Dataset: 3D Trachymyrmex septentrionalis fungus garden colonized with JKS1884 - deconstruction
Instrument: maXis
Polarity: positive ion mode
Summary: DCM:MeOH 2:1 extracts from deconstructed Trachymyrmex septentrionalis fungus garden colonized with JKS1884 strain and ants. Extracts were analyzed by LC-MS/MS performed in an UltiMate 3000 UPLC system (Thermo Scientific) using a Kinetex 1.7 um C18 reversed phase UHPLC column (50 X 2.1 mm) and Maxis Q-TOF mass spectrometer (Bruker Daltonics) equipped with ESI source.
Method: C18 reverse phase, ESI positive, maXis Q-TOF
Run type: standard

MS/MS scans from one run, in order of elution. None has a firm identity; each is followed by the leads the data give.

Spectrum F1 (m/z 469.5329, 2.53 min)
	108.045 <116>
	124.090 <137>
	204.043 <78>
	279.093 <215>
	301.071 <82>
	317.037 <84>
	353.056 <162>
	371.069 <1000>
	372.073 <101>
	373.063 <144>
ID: Fragments with one fitting formula: 108.045 C6H6NO+.

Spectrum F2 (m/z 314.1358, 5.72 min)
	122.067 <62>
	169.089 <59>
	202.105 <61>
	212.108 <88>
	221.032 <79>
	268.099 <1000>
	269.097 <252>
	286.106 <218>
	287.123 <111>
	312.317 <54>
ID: Precursor loses C2H4 to 286.106.

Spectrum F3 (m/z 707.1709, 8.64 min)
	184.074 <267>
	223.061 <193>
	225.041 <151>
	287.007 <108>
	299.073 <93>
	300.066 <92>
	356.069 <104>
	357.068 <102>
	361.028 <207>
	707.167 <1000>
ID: Ranked ion formulas (unconfirmed): C34H31N2O15+ 0.11.

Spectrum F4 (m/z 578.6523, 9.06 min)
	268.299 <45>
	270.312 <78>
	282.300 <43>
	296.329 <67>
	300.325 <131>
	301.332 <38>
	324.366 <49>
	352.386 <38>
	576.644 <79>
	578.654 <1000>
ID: No annotation.

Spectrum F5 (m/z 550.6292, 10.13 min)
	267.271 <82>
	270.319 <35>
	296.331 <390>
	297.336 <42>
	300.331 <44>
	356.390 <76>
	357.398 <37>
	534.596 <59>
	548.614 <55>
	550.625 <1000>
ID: Ranked ion formulas (unconfirmed): C38H80N+ 0.21.
